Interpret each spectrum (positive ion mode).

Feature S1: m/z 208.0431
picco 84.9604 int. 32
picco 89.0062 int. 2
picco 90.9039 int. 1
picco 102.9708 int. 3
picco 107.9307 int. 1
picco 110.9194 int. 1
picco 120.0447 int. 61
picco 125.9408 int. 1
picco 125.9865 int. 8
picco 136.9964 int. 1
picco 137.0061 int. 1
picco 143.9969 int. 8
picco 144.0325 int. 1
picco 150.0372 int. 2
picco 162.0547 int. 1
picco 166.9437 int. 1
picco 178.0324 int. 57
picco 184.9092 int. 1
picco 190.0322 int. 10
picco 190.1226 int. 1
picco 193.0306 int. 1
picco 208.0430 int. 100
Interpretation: Likely formula C10H9NO2S ([M+H]+, ion C10H10NO2S+). Confidence 0.86. Elutes at 6.6 min.
Peaks:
  208.0430 = precursor
  190.0322 = C10H8NOS+ loss of H2O
  178.0324 = C9H8NOS+ loss of CH2O
  120.0447 = C7H6NO+ loss of C3H4OS
  89.0062 = C3H5OS+ loss of C7H5NO

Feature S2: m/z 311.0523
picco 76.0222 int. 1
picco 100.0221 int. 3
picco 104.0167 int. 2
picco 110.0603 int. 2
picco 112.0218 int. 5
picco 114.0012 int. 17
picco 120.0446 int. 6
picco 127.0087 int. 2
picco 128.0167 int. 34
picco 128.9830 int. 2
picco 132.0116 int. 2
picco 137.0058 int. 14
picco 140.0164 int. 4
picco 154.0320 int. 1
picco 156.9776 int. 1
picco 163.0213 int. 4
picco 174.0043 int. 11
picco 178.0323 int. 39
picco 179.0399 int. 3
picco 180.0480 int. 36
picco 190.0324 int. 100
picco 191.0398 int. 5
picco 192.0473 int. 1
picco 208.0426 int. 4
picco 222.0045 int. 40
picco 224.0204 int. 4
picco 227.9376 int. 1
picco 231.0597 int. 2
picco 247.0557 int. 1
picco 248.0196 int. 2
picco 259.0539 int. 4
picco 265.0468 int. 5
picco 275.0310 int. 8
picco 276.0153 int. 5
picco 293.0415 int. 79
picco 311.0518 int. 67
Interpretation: [M+H]+ of C13H14N2O3S2; best candidate, uncertain: O=C(O)C1CSC(C2CSC(c3ccccc3O)=N2)N1. Confidence 0.69. Elutes at 6.9 min.
Peaks:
  311.0518 = precursor
  293.0415 = C13H13N2O2S2+ loss of H2O
  276.0153 = C13H10NO2S2+ loss of H2O + NH3
  275.0310 = C13H11N2OS2+ loss of 2 H2O
  265.0468 = C12H13N2OS2+ loss of CH2O2
  222.0045 = C10H8NOS2+ loss of C3H7NO2
  190.0324 = C10H8NOS+ loss of C3H7NO2S
  180.0480 = C9H10NOS+ loss of C4H5NO2S
  178.0323 = C9H8NOS+ loss of C4H7NO2S
  174.0043 = C6H8NOS2+ loss of C7H7NO2
  140.0164 = C6H6NOS+ loss of C7H9NO2S
  137.0058 = C7H5OS+ loss of C6H10N2O2S
  128.0167 = C5H6NOS+ loss of C8H9NO2S
  120.0446 = C7H6NO+ loss of C6H9NO2S2
  114.0012 = C4H4NOS+ loss of C9H11NO2S
  112.0218 = C5H6NS+ loss of C8H9NO3S
Chance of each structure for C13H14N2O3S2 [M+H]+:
  O=C(O)C1CSC(C2CSC(c3ccccc3O)=N2)N1 0.69
  something else 0.31

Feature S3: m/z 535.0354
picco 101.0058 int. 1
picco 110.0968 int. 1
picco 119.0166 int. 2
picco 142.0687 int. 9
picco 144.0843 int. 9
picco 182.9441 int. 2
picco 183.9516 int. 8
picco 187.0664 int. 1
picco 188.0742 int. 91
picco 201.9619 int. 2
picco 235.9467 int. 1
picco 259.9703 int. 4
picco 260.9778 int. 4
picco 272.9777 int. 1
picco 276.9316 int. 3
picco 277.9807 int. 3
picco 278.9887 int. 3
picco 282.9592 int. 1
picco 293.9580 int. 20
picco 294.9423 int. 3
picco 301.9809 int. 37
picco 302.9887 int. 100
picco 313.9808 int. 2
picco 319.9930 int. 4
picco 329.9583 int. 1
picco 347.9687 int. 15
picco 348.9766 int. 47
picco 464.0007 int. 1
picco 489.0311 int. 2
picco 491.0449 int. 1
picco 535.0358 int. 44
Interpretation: Reads as inorganic or metal-containing ion. A better scan would help confirm this. Confidence 0.77. Elutes at 7.0 min.

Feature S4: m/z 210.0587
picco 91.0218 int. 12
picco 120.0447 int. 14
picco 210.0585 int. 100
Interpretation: [M+H]+ of C10H11NO2S; best candidate, uncertain: Aerugine, OCC1CSC(c2ccccc2O)=N1. Likely class: Phenols. Confidence 0.61. Elutes at 6.2 min.
Peaks:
  210.0585 = precursor
  120.0447 = C7H6NO+ loss of C3H6OS
  91.0218 = C3H7OS+ loss of C7H5NO
Chance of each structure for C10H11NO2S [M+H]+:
  Aerugine, OCC1CSC(c2ccccc2O)=N1 0.61
  something else 0.39

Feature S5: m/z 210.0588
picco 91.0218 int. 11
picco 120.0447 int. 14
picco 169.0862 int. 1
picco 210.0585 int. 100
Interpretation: [M+H]+ of C10H11NO2S; a weak lead is Aerugine, OCC1CSC(c2ccccc2O)=N1 or something close to it. Confidence 0.54. Elutes at 6.3 min.
Peaks:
  210.0585 = precursor
  120.0447 = C7H6NO+ loss of C3H6OS
  91.0218 = C3H7OS+ loss of C7H5NO
Chance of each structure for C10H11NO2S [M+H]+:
  Aerugine, OCC1CSC(c2ccccc2O)=N1 0.48
  something else 0.52

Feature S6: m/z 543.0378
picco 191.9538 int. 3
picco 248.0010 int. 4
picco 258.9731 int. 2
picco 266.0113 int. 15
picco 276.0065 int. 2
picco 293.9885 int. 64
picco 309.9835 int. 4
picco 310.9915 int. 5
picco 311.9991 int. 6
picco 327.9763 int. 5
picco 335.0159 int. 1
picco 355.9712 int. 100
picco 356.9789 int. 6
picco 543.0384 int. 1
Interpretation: Reads as inorganic or metal-containing ion. Confidence 0.80. Elutes at 7.0 min.

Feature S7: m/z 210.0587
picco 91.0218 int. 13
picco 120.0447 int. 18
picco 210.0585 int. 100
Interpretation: [M+H]+ of C10H11NO2S; best candidate, uncertain: Aerugine, OCC1CSC(c2ccccc2O)=N1. Likely class: Phenols. Confidence 0.61. Elutes at 6.0 min.
Peaks:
  210.0585 = precursor
  120.0447 = C7H6NO+ loss of C3H6OS
  91.0218 = C3H7OS+ loss of C7H5NO
Chance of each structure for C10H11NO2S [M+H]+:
  Aerugine, OCC1CSC(c2ccccc2O)=N1 0.61
  something else 0.39

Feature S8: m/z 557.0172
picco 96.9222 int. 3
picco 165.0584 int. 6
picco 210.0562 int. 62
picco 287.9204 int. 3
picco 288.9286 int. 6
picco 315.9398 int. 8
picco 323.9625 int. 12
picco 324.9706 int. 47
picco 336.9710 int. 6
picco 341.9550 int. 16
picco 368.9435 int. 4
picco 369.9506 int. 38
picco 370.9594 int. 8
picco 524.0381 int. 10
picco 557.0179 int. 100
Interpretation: Reads as inorganic or metal-containing ion. Confidence 0.80. Elutes at 6.9 min.

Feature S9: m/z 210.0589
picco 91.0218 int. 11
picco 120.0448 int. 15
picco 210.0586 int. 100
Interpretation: [M+H]+ of C10H11NO2S; best candidate, uncertain: Aerugine, OCC1CSC(c2ccccc2O)=N1. Likely class: Phenols. Confidence 0.61. Elutes at 6.2 min.
Peaks:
  210.0586 = precursor
  120.0448 = C7H6NO+ loss of C3H6OS
  91.0218 = C3H7OS+ loss of C7H5NO
Chance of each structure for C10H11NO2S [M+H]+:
  Aerugine, OCC1CSC(c2ccccc2O)=N1 0.61
  something else 0.39

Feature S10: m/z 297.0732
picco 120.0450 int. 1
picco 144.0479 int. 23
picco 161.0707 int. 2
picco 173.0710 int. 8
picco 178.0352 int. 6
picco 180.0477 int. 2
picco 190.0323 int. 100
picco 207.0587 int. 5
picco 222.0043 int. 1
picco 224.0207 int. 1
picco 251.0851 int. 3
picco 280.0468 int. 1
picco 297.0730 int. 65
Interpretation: Likely OCC1CSC(C2CSC(c3ccccc3O)=N2)N1 (C13H16N2O2S2, [M+H]+). Likely class: Phenols. Confidence 0.78. Elutes at 5.8 min.
Peaks:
  297.0730 = precursor
  207.0587 = C10H11N2OS+ loss of C3H6OS
  190.0323 = C10H8NOS+ loss of C3H9NOS
  178.0352 = C6H12NOS2+ loss of C7H5NO
  173.0710 = C10H9N2O+ loss of C3H8OS2
  144.0479 = C6H10NOS+ loss of C7H7NOS
Chance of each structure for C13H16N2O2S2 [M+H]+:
  OCC1CSC(C2CSC(c3ccccc3O)=N2)N1 0.78
  something else 0.22

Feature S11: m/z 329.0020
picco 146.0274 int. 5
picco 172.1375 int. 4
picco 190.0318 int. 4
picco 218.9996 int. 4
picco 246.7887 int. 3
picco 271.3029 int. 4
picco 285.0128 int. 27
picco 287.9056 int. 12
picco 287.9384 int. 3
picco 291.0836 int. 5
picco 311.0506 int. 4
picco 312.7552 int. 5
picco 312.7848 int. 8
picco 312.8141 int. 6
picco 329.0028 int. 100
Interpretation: Ion formula C13H10N2NaO3S2+; adduct and structure open. This ion alone may not settle the call. Elutes at 7.1 min.

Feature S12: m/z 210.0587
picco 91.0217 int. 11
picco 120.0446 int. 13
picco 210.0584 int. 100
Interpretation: [M+H]+ of C10H11NO2S; best candidate, uncertain: Aerugine, OCC1CSC(c2ccccc2O)=N1. Likely class: Phenols. Confidence 0.61. Elutes at 6.1 min.
Peaks:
  210.0584 = precursor
  120.0446 = C7H6NO+ loss of C3H6OS
  91.0217 = C3H7OS+ loss of C7H5NO
Chance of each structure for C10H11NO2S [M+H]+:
  Aerugine, OCC1CSC(c2ccccc2O)=N1 0.61
  something else 0.39

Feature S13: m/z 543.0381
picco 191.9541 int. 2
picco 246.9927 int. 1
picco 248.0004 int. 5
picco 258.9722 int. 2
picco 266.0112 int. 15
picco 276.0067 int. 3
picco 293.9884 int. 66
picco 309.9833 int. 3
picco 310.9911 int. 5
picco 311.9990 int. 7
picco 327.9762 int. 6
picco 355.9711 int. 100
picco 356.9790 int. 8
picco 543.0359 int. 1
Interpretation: Reads as inorganic or metal-containing ion. Confidence 0.80. Elutes at 5.7 min.

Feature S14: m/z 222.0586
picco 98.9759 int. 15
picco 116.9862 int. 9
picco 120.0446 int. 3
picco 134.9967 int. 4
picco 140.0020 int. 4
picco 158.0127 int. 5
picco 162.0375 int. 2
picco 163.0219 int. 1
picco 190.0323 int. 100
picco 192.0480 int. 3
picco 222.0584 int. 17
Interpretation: Probably not a sample metabolite as such: calcium adduct ion, CaC5H16N3O2S+. Confidence 0.66. Elutes at 6.6 min.

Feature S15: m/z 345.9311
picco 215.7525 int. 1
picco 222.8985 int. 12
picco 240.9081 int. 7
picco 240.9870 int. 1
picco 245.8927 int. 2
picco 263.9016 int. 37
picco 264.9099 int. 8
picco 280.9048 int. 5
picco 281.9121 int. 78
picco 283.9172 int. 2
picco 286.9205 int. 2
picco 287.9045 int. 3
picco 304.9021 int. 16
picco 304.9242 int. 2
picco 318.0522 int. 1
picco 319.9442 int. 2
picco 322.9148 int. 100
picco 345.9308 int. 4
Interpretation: Reads as inorganic or metal-containing ion. Confidence 0.80. Elutes at 6.4 min.

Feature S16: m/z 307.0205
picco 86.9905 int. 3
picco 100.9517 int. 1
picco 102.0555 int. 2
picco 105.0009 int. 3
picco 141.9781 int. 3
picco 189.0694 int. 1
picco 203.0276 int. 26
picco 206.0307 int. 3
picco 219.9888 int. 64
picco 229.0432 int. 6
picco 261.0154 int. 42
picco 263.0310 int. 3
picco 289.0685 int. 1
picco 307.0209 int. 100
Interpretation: [M+H]+ of C13H10N2O3S2; best candidate, uncertain: O=C(O)C1CSC(c2csc(-c3ccccc3O)n2)=N1. Likely class: Carboxylic acids and derivatives. Confidence 0.55. Elutes at 7.1 min.
Peaks:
  307.0209 = precursor
  263.0310 = C12H11N2OS2+ loss of CO2
  261.0154 = C12H9N2OS2+ loss of CH2O2
  229.0432 = C12H9N2OS+ loss of CH2O2S
  219.9888 = C10H6NOS2+ loss of C3H5NO2
  203.0276 = C10H7N2OS+ loss of C3H4O2S
  141.9781 = C5H4NS2+ loss of C8H7NO3
  105.0009 = C3H5O2S+
  86.9905 = C3H3OS+
Chance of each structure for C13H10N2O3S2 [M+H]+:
  O=C(O)C1CSC(c2csc(-c3ccccc3O)n2)=N1 0.55
  C=COc1ccc2nc(C3=NC(C(=O)O)CS3)sc2c1 0.06
  O=C(O)C1CSC(C=Cc2nc3ccc(O)cc3s2)=N1 0.03
  something else 0.36

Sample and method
Organism or sample type: Escherichia coli
Instrument: Q Exactive
Treatment: domoic acid
Material: culture extract
Strain: Nissle
Method: with iron addition
Dataset: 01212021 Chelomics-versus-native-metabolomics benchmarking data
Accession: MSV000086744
